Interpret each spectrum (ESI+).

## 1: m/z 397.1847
397.1836 331 C18H30NaO8+ (precursor)
267.1232 412 C14H19O5+
265.1088 234
251.1298 204 C14H19O4+
223.0961 489
209.0794 999
207.0949 314
197.0777 281
193.0844 374 C9H14NaO3+
183.0620 238 C7H12NaO4+
181.0839 257
137.0564 237
123.0434 400
121.0645 246 C8H9O+
Ion C18H30NaO8+, likely [M+Na]+ of C18H30O8; structure open. This scan alone may not settle the call. tR 458 s.

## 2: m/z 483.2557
351.1753 373
295.1517 634 C14H24NaO5+
277.1443 393
267.1211 368 C12H20NaO5+
239.0918 371 C12H15O5+
237.1112 710
235.1315 349 C12H20NaO3+
209.0795 539
195.1013 456
181.0849 671
179.1049 356 C9H16NaO2+
137.0574 398
123.0424 999
122.0984 402
Best ion formula, uncertain: C23H40NaO9+. This scan alone may not settle the call. tR 459 s.

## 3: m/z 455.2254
455.2254 587 C21H36NaO9+ (precursor)
325.1656 422 C17H25O6+
323.1487 368 C15H24NaO6+
267.1224 647
251.1272 422
223.0940 521 C10H16NaO4+
221.1151 379 C11H18NaO3+
209.0799 999
207.0994 416 C10H16NaO3+
181.0862 398
179.0693 663 C8H12NaO3+
137.0577 600
123.0424 947
121.0620 535 C6H10NaO+
Ion C21H36NaO9+, likely [M+Na]+ of C21H36O9; structure open. This scan alone may not settle the call. tR 459 s.

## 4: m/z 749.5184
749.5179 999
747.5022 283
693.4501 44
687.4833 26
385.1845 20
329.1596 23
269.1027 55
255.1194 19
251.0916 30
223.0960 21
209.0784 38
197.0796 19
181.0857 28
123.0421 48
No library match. Candidate ion formulas, none certain: C41H74NaO10+ 0.17. tR 460 s.

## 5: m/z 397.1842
397.1892 374
395.2055 361
267.1213 824
265.1079 282
237.1111 340
223.0948 280 C10H16NaO4+
209.0788 999
207.0990 572 C10H16NaO3+
193.0826 477 C9H14NaO3+
191.0705 260 C11H11O3+
183.0625 347 C7H12NaO4+
181.0856 648
179.1053 348 C9H16NaO2+
123.0420 758
Ion C18H30NaO8+, likely [M+Na]+ of C18H30O8; structure open. This scan alone may not settle the call. tR 460 s.

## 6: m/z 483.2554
295.1555 400 C16H23O5+
277.1444 310
253.1022 327
251.1253 381 C12H20NaO4+
237.1104 954
223.0952 630 C10H16NaO4+
209.0783 539
195.0995 395
181.0833 686
179.1052 326 C9H16NaO2+
179.0681 380 C8H12NaO3+
137.0578 416
123.0418 999
122.0970 468
Best ion formula, uncertain: C23H40NaO9+. This scan alone may not settle the call. tR 461 s.

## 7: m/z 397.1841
397.1830 430 C18H30NaO8+ (precursor)
267.1216 486
251.0926 309
237.1105 410
223.0951 584 C10H16NaO4+
210.0840 311
209.0803 684
207.1022 390 C12H15O3+
183.0613 304
181.0845 557
179.1044 444 C9H16NaO2+
165.0895 413 C8H14NaO2+
163.0732 419 C8H12NaO2+
123.0411 999
Ion C18H30NaO8+, likely [M+Na]+ of C18H30O8; structure open. This scan alone may not settle the call. tR 462 s.

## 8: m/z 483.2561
483.2574 382
481.2531 358
295.1556 542 C16H23O5+
237.1099 924
223.0959 462
221.1156 374 C11H18NaO3+
209.0783 450
195.1012 469
193.0836 503 C9H14NaO3+
181.0837 999
179.1042 400 C9H16NaO2+
179.0703 374 C10H11O3+
137.0588 486
123.0432 532
Best ion formula, uncertain: C23H40NaO9+. This scan alone may not settle the call. tR 463 s.

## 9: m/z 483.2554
481.2429 320
295.1529 566
255.1157 320
251.1244 465 C12H20NaO4+
237.1099 751
235.1310 401 C12H20NaO3+
223.0957 431
209.0827 455
197.0813 411
195.1005 608
181.0841 683
179.0681 402 C8H12NaO3+
137.0589 507
123.0417 999
Best ion formula, uncertain: C23H40NaO9+. This scan alone may not settle the call. tR 465 s.

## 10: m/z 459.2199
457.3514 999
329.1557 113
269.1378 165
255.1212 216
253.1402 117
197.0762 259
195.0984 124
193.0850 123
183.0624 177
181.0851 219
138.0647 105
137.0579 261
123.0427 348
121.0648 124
Probably not a sample metabolite as such: magnesium adduct ion, MgC16H38N3O8Cl+. tR 465 s.

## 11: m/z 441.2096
439.2321 235
295.1527 242 C14H24NaO5+
255.1192 339 C11H20NaO5+
251.1255 446 C12H20NaO4+
237.1092 497
221.1165 170
209.0782 274
197.0789 308
195.0987 351
193.0819 277
181.0841 349
179.0701 259 C10H11O3+
137.0584 316
123.0421 999
Ion C20H34NaO9+, likely [M+Na]+ of C20H34O9; structure open. This scan alone may not settle the call. tR 468 s.

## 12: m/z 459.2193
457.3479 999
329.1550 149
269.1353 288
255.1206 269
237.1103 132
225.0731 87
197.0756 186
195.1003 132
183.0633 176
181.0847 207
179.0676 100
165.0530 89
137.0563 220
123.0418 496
Probably not a sample metabolite as such: magnesium adduct ion, MgC16H38N3O8Cl+. tR 469 s.

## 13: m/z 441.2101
295.1534 301 C14H24NaO5+
267.1193 299 C12H20NaO5+
251.1258 410 C12H20NaO4+
239.0896 308 C10H16NaO5+
237.1092 561
209.0797 437
195.0980 308
193.0834 413 C9H14NaO3+
183.0641 263 C7H12NaO4+
181.0831 572
179.0694 268
137.0578 388
123.0422 999
121.0614 330
Best ion formula, uncertain: C20H34NaO9+. This scan alone may not settle the call. tR 470 s.

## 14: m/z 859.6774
859.6775 999 C54H92NaO6+ (precursor)
582.4587 77
581.4526 182 C36H62NaO4+
580.4431 64
579.4384 141
301.2121 44
295.1504 22
253.1043 23 C11H18NaO5+
237.1132 17
223.0975 18 C12H15O4+
195.0998 25
181.0826 22
137.0571 22
123.0421 21
Best ion formula, uncertain: C54H92NaO6+. tR 470 s.

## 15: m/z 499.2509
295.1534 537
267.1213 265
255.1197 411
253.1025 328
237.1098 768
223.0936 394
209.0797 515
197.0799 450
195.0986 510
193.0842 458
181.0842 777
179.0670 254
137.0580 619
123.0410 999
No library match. No confident formula. tR 470 s.

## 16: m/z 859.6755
859.6755 999 C54H92NaO6+ (precursor)
583.4602 17
582.4585 50
581.4526 220 C36H62NaO4+
580.4426 56
579.4373 161 C36H60NaO4+
443.2288 13
301.2151 39
267.1217 11
255.1228 15
237.1114 17
209.0789 14
181.0820 14
123.0418 29
Best ion formula, uncertain: C54H92NaO6+. tR 471 s.

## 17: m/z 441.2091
439.2297 573
295.1533 404 C14H24NaO5+
255.1200 558 C11H20NaO5+
251.1272 594
237.1097 572
235.1333 384 C14H19O3+
209.0801 612
195.0992 477
193.0834 469 C9H14NaO3+
183.0632 443 C7H12NaO4+
181.0831 661
137.0573 469
123.0421 999
121.0623 570 C6H10NaO+
Best ion formula, uncertain: C20H34NaO9+. This scan alone may not settle the call. tR 472 s.

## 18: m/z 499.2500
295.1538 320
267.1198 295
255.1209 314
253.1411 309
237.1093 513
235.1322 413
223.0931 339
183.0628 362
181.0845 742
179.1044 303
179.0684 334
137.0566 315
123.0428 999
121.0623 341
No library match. Candidate ion formulas, none certain: C23H40NaO10+ 0.11. tR 472 s.

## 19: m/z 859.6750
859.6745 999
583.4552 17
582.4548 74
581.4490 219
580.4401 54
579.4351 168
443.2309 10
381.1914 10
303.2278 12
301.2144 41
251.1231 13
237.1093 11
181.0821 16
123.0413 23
Composition C54H92NaO6+; not identified further. This scan alone may not settle the call. tR 473 s.

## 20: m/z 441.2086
255.1196 553 C11H20NaO5+
251.1243 347 C12H20NaO4+
237.1477 392
237.1099 520
235.1301 439 C12H20NaO3+
209.0786 477
197.0781 429
195.0992 404
193.0838 433 C9H14NaO3+
183.0629 585 C7H12NaO4+
181.0851 351
179.0678 669 C8H12NaO3+
137.0581 443
123.0419 999
Ion C20H34NaO9+, likely [M+Na]+ of C20H34O9; structure open. This scan alone may not settle the call. tR 473 s.

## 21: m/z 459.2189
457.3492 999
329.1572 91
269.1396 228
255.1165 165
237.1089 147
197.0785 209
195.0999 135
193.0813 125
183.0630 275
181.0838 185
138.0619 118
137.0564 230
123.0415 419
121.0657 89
Probably not a sample metabolite as such: magnesium adduct ion, MgC16H38N3O8Cl+. tR 474 s.

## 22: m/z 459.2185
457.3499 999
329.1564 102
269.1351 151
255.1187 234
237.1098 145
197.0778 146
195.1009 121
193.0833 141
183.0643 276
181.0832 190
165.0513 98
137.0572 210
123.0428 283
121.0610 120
Probably not a sample metabolite as such: magnesium adduct ion, MgC16H38N3O8Cl+. tR 476 s.

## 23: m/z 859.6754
859.6760 999 C54H92NaO6+ (precursor)
583.4597 13
582.4583 82
581.4518 171 C36H62NaO4+
580.4419 71
579.4374 199 C36H60NaO4+
301.2162 46
253.1043 14 C11H18NaO5+
209.0791 12
195.0977 14
193.0838 12 C9H14NaO3+
181.0830 16
137.0573 17
123.0415 26
Best ion formula, uncertain: C54H92NaO6+. tR 477 s.

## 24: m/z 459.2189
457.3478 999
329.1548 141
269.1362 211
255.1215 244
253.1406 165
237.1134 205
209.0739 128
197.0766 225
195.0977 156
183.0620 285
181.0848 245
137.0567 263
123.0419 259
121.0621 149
Probably not a sample metabolite as such: magnesium adduct ion, MgC16H38N3O8Cl+. tR 478 s.

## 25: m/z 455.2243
455.2266 358 C21H36NaO9+ (precursor)
325.1606 388 C15H26NaO6+
295.1531 400
267.1184 333
255.1187 365
251.0878 339 C11H16NaO5+
237.1098 357
223.0928 372
209.0806 899
195.0994 380
181.0839 492
179.0679 303 C8H12NaO3+
137.0564 524
123.0424 999
Ion C21H36NaO9+, likely [M+Na]+ of C21H36O9; structure open. This scan alone may not settle the call. tR 478 s.

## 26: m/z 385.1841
385.1856 127 C17H30NaO8+ (precursor)
295.1488 123
255.1222 999
237.1119 216
223.0969 195
197.0804 216
195.1008 124
183.0634 424 C7H12NaO4+
181.0856 301
179.0710 160 C10H11O3+
164.0788 190
137.0574 172
123.0423 671
121.0624 283 C6H10NaO+
Best ion formula, uncertain: C17H30NaO8+. tR 479 s.

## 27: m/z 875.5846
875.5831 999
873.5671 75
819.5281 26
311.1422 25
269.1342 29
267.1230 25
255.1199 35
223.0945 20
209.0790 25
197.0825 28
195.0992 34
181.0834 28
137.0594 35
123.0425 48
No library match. No confident formula. Mass differences fit C4H8 to 819.5281. tR 479 s.

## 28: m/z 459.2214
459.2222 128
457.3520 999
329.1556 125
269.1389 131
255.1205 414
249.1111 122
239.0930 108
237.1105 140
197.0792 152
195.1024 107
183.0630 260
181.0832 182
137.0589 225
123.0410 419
Probably not a sample metabolite as such: magnesium adduct ion, MgC16H38N3O8Cl+. tR 479 s.

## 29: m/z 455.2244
455.2250 523 C21H36NaO9+ (precursor)
325.1640 316
267.1224 487
255.1221 458
237.1106 353
235.1291 600
223.0943 366 C10H16NaO4+
209.0784 581
197.0784 341
193.0841 585 C9H14NaO3+
179.0684 632 C8H12NaO3+
137.0574 455
123.0409 999
121.0631 419 C6H10NaO+
Ion C21H36NaO9+, likely [M+Na]+ of C21H36O9; structure open. This scan alone may not settle the call. tR 480 s.

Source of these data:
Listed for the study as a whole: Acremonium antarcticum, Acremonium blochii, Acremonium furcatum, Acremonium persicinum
MS platform: impact HD
Study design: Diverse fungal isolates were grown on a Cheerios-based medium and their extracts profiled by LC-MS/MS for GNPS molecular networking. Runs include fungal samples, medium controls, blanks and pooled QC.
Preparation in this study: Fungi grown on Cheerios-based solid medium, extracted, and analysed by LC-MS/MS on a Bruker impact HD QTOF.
Medium: Cheerios-based medium
Material: fungal culture extract
Project: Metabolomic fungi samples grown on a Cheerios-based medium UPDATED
